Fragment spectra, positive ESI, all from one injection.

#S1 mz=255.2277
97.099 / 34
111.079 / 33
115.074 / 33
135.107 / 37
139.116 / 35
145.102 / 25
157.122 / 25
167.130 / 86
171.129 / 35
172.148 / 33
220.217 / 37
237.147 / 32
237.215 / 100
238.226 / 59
No confident match or formula. RT 443 s.

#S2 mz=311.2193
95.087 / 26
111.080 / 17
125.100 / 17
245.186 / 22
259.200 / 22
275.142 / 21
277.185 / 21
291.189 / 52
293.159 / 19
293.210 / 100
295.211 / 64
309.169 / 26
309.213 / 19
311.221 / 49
Tentative composition C18H31O4+. A better scan would help confirm this. Some main peaks are unassigned, so the spectrum may be mixed. RT 455 s.

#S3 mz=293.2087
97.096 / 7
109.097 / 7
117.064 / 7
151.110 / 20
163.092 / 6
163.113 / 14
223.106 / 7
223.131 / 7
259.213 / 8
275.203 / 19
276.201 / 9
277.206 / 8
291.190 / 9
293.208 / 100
Tentative composition C18H29O3+. A better scan would help confirm this. RT 454 s.

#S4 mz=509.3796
95.078 / 14
109.097 / 19
211.135 / 20 [C12H19O3+]
213.149 / 14 [C12H21O3+]
229.142 / 100 [C12H21O4+]
230.153 / 12
263.236 / 13 [C18H31O+]
277.212 / 14
295.220 / 14
321.277 / 57 [C21H37O2+]
337.272 / 11 [C21H37O3+]
491.375 / 31 [C30H51O5+ (loss of H2O)]
507.324 / 27
507.350 / 35
C30H53O6+; most likely C30H52O6 as [M+H]+. No structure assigned. A better scan would help confirm this. Confidence 0.86. RT 437 s.

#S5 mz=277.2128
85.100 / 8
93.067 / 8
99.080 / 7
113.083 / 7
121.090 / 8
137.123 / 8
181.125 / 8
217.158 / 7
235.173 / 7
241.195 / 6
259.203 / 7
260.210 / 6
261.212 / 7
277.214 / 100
Tentative composition C18H29O2+. A better scan would help confirm this. RT 438 s.

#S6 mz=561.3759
207.100 / 11
207.133 / 24 [C11H20NaO2+]
249.144 / 35 [C13H22NaO3+]
250.140 / 5
251.124 / 15 [C12H20NaO4+]
267.154 / 56 [C13H24NaO4+]
268.160 / 10
298.137 / 8
335.219 / 15
336.217 / 9
501.333 / 6
558.309 / 7
559.363 / 9
561.373 / 100 [C31H54NaO7+ precursor]
Tentative composition C31H54NaO7+. Confidence 0.53. RT 444 s.

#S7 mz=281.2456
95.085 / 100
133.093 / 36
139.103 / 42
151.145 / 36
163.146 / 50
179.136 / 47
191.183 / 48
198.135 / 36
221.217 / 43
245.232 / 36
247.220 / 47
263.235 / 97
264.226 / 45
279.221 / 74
Tentative composition C18H33O2+. Some main peaks are unassigned, so the spectrum may be mixed. RT 450 s.

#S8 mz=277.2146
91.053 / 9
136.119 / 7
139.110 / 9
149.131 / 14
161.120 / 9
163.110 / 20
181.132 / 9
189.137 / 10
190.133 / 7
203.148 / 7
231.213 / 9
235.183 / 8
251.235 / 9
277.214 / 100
Tentative composition C18H29O2+. A better scan would help confirm this. RT 446 s.

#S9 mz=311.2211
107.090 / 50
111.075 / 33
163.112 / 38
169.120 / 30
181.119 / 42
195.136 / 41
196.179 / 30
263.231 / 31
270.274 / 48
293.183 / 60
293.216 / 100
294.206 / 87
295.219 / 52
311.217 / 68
Unknown. RT 442 s.

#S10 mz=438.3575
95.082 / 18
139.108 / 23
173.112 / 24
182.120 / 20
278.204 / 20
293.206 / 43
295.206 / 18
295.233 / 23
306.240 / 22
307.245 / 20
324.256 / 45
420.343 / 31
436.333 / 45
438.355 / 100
Tentative composition C26H48NO4+. Some main peaks are unassigned, so the spectrum may be mixed. RT 447 s.

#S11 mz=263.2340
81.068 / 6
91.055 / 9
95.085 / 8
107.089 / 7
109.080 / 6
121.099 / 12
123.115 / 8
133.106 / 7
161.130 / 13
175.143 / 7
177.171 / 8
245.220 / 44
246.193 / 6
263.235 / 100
Ion formula C18H31O+; adduct and structure open. A better scan would help confirm this. RT 441 s.

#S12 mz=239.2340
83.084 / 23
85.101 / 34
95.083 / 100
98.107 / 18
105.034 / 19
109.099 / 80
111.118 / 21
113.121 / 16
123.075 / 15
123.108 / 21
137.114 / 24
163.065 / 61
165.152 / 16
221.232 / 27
Ion formula C16H31O+; adduct and structure open. A better scan would help confirm this. Some main peaks are unassigned, so the spectrum may be mixed. RT 458 s.

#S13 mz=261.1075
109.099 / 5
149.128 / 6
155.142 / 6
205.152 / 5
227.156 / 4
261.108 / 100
Ion formula C13H18NaO4+; adduct and structure open. This ion alone may not settle the call. RT 454 s.

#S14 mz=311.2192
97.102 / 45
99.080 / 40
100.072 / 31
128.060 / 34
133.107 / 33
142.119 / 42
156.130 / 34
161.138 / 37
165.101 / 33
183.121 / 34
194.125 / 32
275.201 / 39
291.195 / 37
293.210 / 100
Precursor loses H2O to 293.210, 2 H2O to 275.201. Low-mass fragments fit 97.102 C7H13+. RT 451 s.

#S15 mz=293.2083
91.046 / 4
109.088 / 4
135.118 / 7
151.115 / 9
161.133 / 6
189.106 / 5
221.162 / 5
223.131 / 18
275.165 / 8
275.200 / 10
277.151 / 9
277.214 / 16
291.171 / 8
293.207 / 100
Precursor loses H2O to 275.200. Ranked ion formulas (unconfirmed): C18H29O3+ (41% of fragment height). If C18H29O3+: assigned ions: 275.200 C18H27O2+, 223.131 C13H19O3+, 161.133 C12H17+, 135.118 C10H15+. RT 451 s.

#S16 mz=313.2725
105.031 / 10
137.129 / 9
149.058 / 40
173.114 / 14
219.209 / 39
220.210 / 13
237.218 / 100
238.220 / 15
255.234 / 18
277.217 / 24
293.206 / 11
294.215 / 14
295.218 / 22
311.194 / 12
Tentative composition C19H37O3+. A better scan would help confirm this. Some main peaks are unassigned, so the spectrum may be mixed. RT 445 s.

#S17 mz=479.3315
123.077 / 28 [C6H12NaO+]
167.067 / 31 [C7H12NaO3+]
183.099 / 18 [C8H16NaO3+]
186.146 / 16
207.099 / 100 [C10H16NaO3+]
214.083 / 26
221.109 / 25
277.222 / 18
279.227 / 32 [C16H32NaO2+]
295.227 / 18
311.179 / 26
319.229 / 20
337.231 / 27
479.333 / 68 [C26H48NaO6+ precursor]
C26H48NaO6+; most likely C26H48O6 as [M+Na]+. No structure assigned. A better scan would help confirm this. Confidence 0.76. RT 445 s.

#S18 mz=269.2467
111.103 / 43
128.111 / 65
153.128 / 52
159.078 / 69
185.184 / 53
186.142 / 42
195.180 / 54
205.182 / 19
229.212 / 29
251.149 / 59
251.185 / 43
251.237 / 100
A weak lead: FA 17:1, C17H32O2, [M+H]+. Some main peaks are unassigned, so the spectrum may be mixed. RT 449 s.

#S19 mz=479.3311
123.080 / 54
137.055 / 15
167.069 / 65
168.133 / 21
182.090 / 16
183.098 / 48 [C8H16NaO3+]
189.111 / 18 [C9H17O4+]
197.077 / 16 [C8H14NaO4+]
207.093 / 15
214.082 / 20
221.112 / 65
325.195 / 73 [C16H30NaO5+]
337.225 / 28
479.334 / 100 [C26H48NaO6+ precursor]
C26H48NaO6+; most likely C26H48O6 as [M+Na]+. No structure assigned. A better scan would help confirm this. Confidence 0.71. RT 444 s.

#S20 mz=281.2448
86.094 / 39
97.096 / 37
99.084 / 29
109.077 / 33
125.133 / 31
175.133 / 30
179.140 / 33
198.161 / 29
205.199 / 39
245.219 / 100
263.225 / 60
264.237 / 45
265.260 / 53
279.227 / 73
Tentative composition C18H33O2+. A better scan would help confirm this. Some main peaks are unassigned, so the spectrum may be mixed. RT 446 s.

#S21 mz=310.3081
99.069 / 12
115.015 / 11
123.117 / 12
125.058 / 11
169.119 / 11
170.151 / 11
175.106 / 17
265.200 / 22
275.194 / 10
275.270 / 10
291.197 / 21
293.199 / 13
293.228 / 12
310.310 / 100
Precursor loses H2O + NH3 to 275.270. RT 454 s.

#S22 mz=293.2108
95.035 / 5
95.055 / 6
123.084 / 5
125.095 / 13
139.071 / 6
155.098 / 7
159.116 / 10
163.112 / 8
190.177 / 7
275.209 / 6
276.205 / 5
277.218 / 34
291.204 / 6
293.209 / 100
Tentative composition C18H29O3+. RT 452 s.

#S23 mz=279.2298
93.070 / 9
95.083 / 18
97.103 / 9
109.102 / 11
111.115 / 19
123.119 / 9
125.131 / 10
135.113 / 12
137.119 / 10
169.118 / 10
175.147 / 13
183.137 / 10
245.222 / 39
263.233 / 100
Low-mass fragments fit 97.103 C7H13+. RT 440 s.

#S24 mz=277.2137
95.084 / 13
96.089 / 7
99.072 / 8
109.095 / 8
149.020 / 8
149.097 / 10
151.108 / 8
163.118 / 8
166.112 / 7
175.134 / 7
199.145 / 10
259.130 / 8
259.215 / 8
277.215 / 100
Tentative composition C18H29O2+. A better scan would help confirm this. RT 441 s.

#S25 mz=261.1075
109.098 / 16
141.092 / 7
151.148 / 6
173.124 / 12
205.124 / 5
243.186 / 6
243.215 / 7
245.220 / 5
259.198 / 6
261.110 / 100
Tentative composition C13H18NaO4+. This ion alone may not settle the call. RT 437 s.

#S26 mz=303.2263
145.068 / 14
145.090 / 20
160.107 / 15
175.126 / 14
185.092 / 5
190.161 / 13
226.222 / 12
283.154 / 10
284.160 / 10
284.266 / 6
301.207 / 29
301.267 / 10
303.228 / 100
Tentative composition C18H32NaO2+. This ion alone may not settle the call. Some main peaks are unassigned, so the spectrum may be mixed. RT 453 s.

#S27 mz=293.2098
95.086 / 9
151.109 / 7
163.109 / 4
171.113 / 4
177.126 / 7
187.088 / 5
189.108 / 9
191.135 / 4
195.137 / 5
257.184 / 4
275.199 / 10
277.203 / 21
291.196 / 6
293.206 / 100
Precursor loses H2O to 275.199. Low-mass fragments fit 95.086 C7H11+. RT 448 s.

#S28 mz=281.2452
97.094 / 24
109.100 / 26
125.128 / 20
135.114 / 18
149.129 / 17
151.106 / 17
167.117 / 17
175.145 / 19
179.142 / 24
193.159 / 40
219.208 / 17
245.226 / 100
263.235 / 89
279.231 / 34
Tentative composition C18H33O2+. RT 452 s.

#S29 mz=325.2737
95.085 / 11 [C7H11+]
97.063 / 7 [C6H9O+]
139.116 / 10
153.122 / 11
183.136 / 27 [C11H19O2+]
207.125 / 12
233.225 / 9 [C17H29+ (loss of C3H8O3)]
251.231 / 9
261.209 / 9
264.209 / 7
279.229 / 100 [C18H31O2+ (loss of C2H6O)]
280.235 / 40
281.239 / 7
325.273 / 61 [C20H37O3+ precursor]
Tentative composition C20H37O3+. A better scan would help confirm this. Confidence 0.78. RT 453 s.

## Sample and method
Species: Homo sapiens
MS platform: maXis
Study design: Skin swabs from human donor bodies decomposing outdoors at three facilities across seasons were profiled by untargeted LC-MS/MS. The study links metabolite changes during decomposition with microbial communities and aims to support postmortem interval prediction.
Treatment: decomposition of donor body outdoors
Clinical group: deceased
Material: skin swab
Extract: 80% methanol
Method: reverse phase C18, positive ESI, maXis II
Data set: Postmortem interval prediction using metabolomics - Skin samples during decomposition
